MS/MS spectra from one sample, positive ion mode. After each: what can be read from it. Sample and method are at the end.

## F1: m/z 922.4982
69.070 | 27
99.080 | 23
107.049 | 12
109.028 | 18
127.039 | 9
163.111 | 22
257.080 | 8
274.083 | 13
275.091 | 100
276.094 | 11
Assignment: Fragments with one fitting formula: 163.111 C11H15O+, 127.039 C6H7O3+, 109.028 C6H5O2+, 107.049 C7H7O+, 99.080 C6H11O+, 69.070 C5H9+. Observed at 442 s.

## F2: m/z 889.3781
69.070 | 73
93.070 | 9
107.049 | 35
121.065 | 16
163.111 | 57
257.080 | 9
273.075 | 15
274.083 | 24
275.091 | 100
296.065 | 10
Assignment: Fragments with one fitting formula: 163.111 C11H15O+, 121.065 C8H9O+, 107.049 C7H7O+, 93.070 C7H9+, 69.070 C5H9+. Observed at 444 s.

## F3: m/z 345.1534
71.085 | 75 "C5H11+"
81.033 | 32 "C5H5O+"
95.049 | 17 "C6H7O+"
99.080 | 71 "C6H11O+"
109.028 | 100 "C6H5O2+"
109.101 | 15 "C8H13+"
123.044 | 14 "C7H7O2+"
127.039 | 82 "C6H7O3+"
155.070 | 12 "C8H11O3+"
169.049 | 14 "C8H9O4+"
Assignment: Best ion formula, uncertain: C16H25O8+. Observed at 448 s.

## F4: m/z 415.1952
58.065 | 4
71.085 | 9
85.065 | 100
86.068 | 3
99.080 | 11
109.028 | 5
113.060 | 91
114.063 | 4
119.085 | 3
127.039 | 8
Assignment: Fragments with one fitting formula: 127.039 C6H7O3+, 113.060 C6H9O2+, 109.028 C6H5O2+, 99.080 C6H11O+, 85.065 C5H9O+, 71.085 C5H11+. Observed at 449 s.

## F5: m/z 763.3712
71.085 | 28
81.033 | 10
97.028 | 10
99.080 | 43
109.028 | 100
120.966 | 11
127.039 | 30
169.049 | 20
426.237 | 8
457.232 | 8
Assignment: Fragments with one fitting formula: 169.049 C8H9O4+, 127.039 C6H7O3+, 109.028 C6H5O2+, 99.080 C6H11O+, 97.028 C5H5O2+, 81.033 C5H5O+, 71.085 C5H11+. Observed at 450 s.

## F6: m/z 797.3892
69.034 | 8 "C4H5O+"
69.070 | 10 "C5H9+"
71.085 | 30 "C5H11+"
97.028 | 9 "C5H5O2+"
97.065 | 16 "C6H9O+"
99.080 | 41 "C6H11O+"
109.028 | 13 "C6H5O2+"
127.039 | 16 "C6H7O3+"
737.370 | 9 "C36H58NaO14+ (loss of C2H4O2)"
797.391 | 100 "C38H62NaO16+ (precursor)"
Assignment: Best ion formula, uncertain: C38H62NaO16+. This ion alone may not settle the call. Observed at 450 s.

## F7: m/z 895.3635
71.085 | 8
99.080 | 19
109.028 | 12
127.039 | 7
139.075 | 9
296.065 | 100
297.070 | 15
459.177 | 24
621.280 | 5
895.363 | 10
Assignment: Fragments with one fitting formula: 127.039 C6H7O3+, 109.028 C6H5O2+, 99.080 C6H11O+, 71.085 C5H11+. Observed at 450 s.

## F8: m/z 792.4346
69.033 | 6 "C4H5O+"
69.070 | 19 "C5H9+"
71.085 | 42 "C5H11+"
97.028 | 8 "C5H5O2+"
97.065 | 30 "C6H9O+"
99.080 | 100 "C6H11O+"
109.028 | 12 "C6H5O2+"
127.039 | 27 "C6H7O3+"
243.122 | 12 "C12H19O5+"
285.133 | 12 "C14H21O6+"
Assignment: Best ion formula, uncertain: C38H66NO16+. Observed at 451 s.

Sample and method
Organism: Alternaria
Mass spectrometer: Q Exactive
Method: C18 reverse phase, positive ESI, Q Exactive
Extract: ethyl acetate
Material: fungal culture extract
Time: 3 weeks
Dataset: Chemical and Genetic Fungal Diversity
